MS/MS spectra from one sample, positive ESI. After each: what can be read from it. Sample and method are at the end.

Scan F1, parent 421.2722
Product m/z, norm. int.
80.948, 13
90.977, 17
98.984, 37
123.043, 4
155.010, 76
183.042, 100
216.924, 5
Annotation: Ranked ion formulas (unconfirmed): C21H42O6P+, score 0.34. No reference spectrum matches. Retention 7.2 min.

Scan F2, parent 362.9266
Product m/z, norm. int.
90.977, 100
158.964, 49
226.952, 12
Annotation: Reads as salt cluster ion (C5H5O10Na6+). Retention 7.2 min.

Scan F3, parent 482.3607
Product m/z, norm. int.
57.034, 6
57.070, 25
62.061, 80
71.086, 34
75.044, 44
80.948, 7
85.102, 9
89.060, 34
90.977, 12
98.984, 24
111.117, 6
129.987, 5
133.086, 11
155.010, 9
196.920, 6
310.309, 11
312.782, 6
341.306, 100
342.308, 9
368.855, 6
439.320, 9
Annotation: Likely the lipid LPE O-19:0 (C24H52NO6P, [M+H]+). Retention 7.3 min.
Peak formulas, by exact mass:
  57.034: C3H5O+
  57.070: C4H9+
  62.061: C2H8NO+
  71.086: C5H11+
  75.044: C3H7O2+
  85.102: C6H13+
  98.984: H4O4P+
  111.117: C8H15+
  155.010: C3H8O5P+
  341.306: C21H41O3+ loss of C3H12NO3P
  439.320: C22H48O6P+ loss of C2H5N

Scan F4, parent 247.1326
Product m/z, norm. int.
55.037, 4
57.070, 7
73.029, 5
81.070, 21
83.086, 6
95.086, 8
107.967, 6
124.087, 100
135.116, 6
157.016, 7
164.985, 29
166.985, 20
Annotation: Small ions: 135.116 C10H15+, 124.087 C6H10N3+, 95.086 C7H11+, 83.086 C6H11+, 81.070 C6H9+, 57.070 C4H9+. No confident formula. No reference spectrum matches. Retention 7.3 min.

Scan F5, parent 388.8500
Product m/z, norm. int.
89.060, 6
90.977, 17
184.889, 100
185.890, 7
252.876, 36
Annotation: Reads as inorganic or metal-containing ion. Retention 7.3 min.

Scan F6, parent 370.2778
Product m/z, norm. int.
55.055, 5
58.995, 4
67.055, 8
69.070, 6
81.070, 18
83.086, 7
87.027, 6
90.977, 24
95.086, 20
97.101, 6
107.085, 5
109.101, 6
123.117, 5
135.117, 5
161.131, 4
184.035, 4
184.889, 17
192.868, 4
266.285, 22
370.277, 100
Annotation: Small ions: 135.117 C10H15+, 123.117 C9H15+, 109.101 C8H13+, 107.085 C8H11+, 97.101 C7H13+, 95.086 C7H11+, 83.086 C6H11+, 81.070 C6H9+, 69.070 C5H9+, 67.055 C5H7+, 55.055 C4H7+. No confident formula. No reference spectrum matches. Retention 7.3 min.

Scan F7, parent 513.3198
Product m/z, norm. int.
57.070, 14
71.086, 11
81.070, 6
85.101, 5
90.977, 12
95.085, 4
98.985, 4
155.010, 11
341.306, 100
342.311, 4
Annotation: Likely the lipid LPG 18:0 (C24H49O9P, [M+H]+). Retention 7.3 min.
Peak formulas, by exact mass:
  57.070: C4H9+
  71.086: C5H11+
  81.070: C6H9+
  85.101: C6H13+
  95.085: C7H11+
  98.985: H4O4P+
  155.010: C3H8O5P+
  341.306: C21H41O3+ loss of C3H9O6P

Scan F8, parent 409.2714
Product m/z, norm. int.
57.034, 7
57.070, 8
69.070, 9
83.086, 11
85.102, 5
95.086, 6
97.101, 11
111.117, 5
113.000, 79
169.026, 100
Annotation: C20H42O6P+; most likely C20H41O6P as [M+H]+. No structure assigned. Retention 7.5 min.
Peak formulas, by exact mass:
  57.034: C3H5O+
  57.070: C4H9+
  69.070: C5H9+
  83.086: C6H11+
  85.102: C6H13+
  95.086: C7H11+
  97.101: C7H13+
  111.117: C8H15+
  113.000: CH6O4P+
  169.026: C4H10O5P+
Chance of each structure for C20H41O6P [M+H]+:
  0.19 CCCCCCCCCCCCCCCC1OCC(COP(=O)(O)OC)O1 (in silico)
  0.81 none of these

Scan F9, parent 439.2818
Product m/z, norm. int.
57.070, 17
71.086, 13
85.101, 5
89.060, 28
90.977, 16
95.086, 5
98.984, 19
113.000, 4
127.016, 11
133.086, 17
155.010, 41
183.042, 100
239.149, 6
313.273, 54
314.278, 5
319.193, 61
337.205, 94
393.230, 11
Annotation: Tentatively CCCCCCCCCCCCCCCC(=O)OCC(O)COP(=O)(O)OCC or a related isomer (C21H43O7P, [M+H]+). Likely class: Glycerophospholipids. Retention 7.4 min.
Peak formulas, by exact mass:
  57.070: C4H9+
  71.086: C5H11+
  85.101: C6H13+
  89.060: C4H9O2+
  95.086: C7H11+
  98.984: H4O4P+
  113.000: CH6O4P+
  127.016: C2H8O4P+
  133.086: C6H13O3+
  155.010: C3H8O5P+
  183.042: C5H12O5P+
  313.273: C19H37O3+ loss of C2H7O4P
Chance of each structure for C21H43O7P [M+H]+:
  0.59 CCCCCCCCCCCCCCCC(=O)OCC(O)COP(=O)(O)OCC
  0.13 CCCCCCCCCCCCCCCC(=O)OCC(O)COP(=O)(OC)OC
  0.28 none of these

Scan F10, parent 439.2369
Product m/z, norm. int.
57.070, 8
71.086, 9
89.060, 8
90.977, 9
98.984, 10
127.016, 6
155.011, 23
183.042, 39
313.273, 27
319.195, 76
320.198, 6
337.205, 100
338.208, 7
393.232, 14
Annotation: Mass differences fit CH2O2 to 393.232. Small ions: 89.060 C4H9O2+, 71.086 C5H11+, 57.070 C4H9+. Ranked ion formulas (unconfirmed): C20H41O6P2+, score 0.24. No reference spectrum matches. Retention 7.3 min.

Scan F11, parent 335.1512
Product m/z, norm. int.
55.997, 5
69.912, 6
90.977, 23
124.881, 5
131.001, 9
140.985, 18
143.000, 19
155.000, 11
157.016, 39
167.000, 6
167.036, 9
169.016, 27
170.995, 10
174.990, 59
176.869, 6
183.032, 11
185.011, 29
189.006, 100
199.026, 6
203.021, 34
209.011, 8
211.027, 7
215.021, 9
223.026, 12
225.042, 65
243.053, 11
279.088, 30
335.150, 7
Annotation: Reads as nickel adduct ion (NiC16H27N3O+). Retention 7.5 min.

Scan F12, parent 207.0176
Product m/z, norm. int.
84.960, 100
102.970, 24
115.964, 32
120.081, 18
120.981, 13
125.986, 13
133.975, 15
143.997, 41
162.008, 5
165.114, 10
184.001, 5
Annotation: Reads as inorganic or metal-containing ion. Retention 7.2 min.

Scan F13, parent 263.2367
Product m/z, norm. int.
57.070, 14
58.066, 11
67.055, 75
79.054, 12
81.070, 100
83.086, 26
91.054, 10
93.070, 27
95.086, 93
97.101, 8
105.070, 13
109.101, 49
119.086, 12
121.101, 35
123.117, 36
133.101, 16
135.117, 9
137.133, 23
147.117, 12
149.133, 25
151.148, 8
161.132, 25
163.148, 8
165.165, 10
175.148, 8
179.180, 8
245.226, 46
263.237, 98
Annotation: The ion is C18H31O+. Retention 7.3 min.
Peak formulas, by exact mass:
  57.070: C4H9+
  67.055: C5H7+ loss of C13H24O
  79.054: C6H7+ loss of C12H24O
  81.070: C6H9+ loss of C12H22O
  83.086: C6H11+ loss of C12H20O
  91.054: C7H7+ loss of C11H24O
  93.070: C7H9+ loss of C11H22O
  95.086: C7H11+ loss of C11H20O
  97.101: C7H13+ loss of C11H18O
  105.070: C8H9+ loss of C10H22O
  109.101: C8H13+ loss of C10H18O
  119.086: C9H11+ loss of C9H20O
  121.101: C9H13+ loss of C9H18O
  123.117: C9H15+ loss of C9H16O
  133.101: C10H13+ loss of C8H18O
  135.117: C10H15+ loss of C8H16O
  137.133: C10H17+ loss of C8H14O
  147.117: C11H15+ loss of C7H16O
  149.133: C11H17+ loss of C7H14O
  151.148: C11H19+ loss of C7H12O
  161.132: C12H17+ loss of C6H14O
  163.148: C12H19+ loss of C6H12O
  165.165: C12H21+ loss of C6H10O
  175.148: C13H19+ loss of C5H12O
  179.180: C13H23+ loss of C5H8O
  245.226: C18H29+ loss of H2O
  263.237: C18H31O+ precursor

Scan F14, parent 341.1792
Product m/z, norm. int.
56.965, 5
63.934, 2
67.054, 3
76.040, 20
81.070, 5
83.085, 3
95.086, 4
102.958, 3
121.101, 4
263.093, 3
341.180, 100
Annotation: Small ions: 121.101 C9H13+, 95.086 C7H11+, 83.085 C6H11+, 81.070 C6H9+, 76.040 C2H6NO2+, 67.054 C5H7+. No confident formula. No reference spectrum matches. Retention 7.4 min.

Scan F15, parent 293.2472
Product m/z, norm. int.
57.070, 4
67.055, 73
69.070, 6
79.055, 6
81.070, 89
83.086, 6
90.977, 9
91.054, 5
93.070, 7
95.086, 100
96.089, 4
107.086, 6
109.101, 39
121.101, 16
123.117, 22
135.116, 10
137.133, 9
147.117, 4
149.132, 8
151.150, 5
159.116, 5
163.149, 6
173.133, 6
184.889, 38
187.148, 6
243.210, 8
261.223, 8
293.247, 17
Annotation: Tentatively the lipid FA 18:3 methyl ester (C19H32O2, [M+H]+). Retention 7.3 min.
Peak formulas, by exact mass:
  57.070: C4H9+
  67.055: C5H7+
  69.070: C5H9+
  79.055: C6H7+
  81.070: C6H9+
  83.086: C6H11+
  91.054: C7H7+
  93.070: C7H9+
  95.086: C7H11+ loss of C12H22O2
  107.086: C8H11+ loss of C11H22O2
  109.101: C8H13+ loss of C11H20O2
  121.101: C9H13+ loss of C10H20O2
  123.117: C9H15+ loss of C10H18O2
  135.116: C10H15+ loss of C9H18O2
  137.133: C10H17+ loss of C9H16O2
  147.117: C11H15+ loss of C8H18O2
  149.132: C11H17+ loss of C8H16O2
  159.116: C12H15+ loss of C7H18O2
  163.149: C12H19+ loss of C7H14O2
  243.210: C18H27+ loss of CH6O2
  293.247: C19H33O2+ precursor

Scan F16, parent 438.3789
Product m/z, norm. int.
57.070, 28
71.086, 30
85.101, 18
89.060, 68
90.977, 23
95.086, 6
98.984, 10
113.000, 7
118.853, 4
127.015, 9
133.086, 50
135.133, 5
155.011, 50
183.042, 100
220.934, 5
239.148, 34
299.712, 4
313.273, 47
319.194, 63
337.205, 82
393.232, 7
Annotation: The ion is C23H52NO6+. A better scan would help confirm this. Much of the strong signal is not assigned to this ion. Retention 7.4 min.

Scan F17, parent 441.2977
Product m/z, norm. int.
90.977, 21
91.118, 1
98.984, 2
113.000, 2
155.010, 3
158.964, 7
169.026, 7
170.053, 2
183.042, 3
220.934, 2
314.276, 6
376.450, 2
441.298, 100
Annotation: The ion is C26H42NaO4+. This ion alone may not settle the call. Retention 7.3 min.

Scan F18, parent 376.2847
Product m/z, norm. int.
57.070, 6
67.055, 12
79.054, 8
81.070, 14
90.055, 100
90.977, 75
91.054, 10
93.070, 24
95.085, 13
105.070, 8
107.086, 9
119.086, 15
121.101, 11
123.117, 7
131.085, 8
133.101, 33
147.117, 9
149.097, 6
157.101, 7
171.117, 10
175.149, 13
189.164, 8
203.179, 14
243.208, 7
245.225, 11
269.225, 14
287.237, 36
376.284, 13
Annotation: Tentatively the lipid FA 20:4 amide of alanine (C23H37NO3, [M+H]+). Retention 7.2 min.
Peak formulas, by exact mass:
  57.070: C4H9+
  67.055: C5H7+
  79.054: C6H7+
  81.070: C6H9+
  90.055: C3H8NO2+
  91.054: C7H7+
  93.070: C7H9+
  95.085: C7H11+
  105.070: C8H9+
  107.086: C8H11+
  119.086: C9H11+
  121.101: C9H13+
  123.117: C9H15+
  131.085: C10H11+
  133.101: C10H13+
  147.117: C11H15+
  149.097: C10H13O+
  157.101: C12H13+
  171.117: C13H15+
  175.149: C13H19+
  189.164: C14H21+ loss of C9H17NO3
  203.179: C15H23+ loss of C8H15NO3
  269.225: C20H29+ loss of C3H9NO3
  287.237: C20H31O+ loss of C3H7NO2
  376.284: C23H38NO3+ precursor

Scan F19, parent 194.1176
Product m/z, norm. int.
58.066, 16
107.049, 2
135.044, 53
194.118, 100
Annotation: [M]+ of C11H16NO2; best candidate, uncertain: (4-carboxyphenyl)methyl-trimethylazanium, C[N+](C)(C)Cc1ccc(C(=O)O)cc1. Retention 7.3 min.
Peak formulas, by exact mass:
  58.066: C3H8N+ loss of C8H8O2
  107.049: C7H7O+ loss of C4H9NO
  135.044: C8H7O2+ loss of C3H9N
  194.118: C11H16NO2+ precursor
Chance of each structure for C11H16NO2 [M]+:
  0.58 (4-carboxyphenyl)methyl-trimethylazanium, C[N+](C)(C)Cc1ccc(C(=O)O)cc1
  0.06 (3-carboxyphenyl)methyl-trimethylazanium, C[N+](C)(C)Cc1cccc(C(=O)O)c1
  0.36 none of these
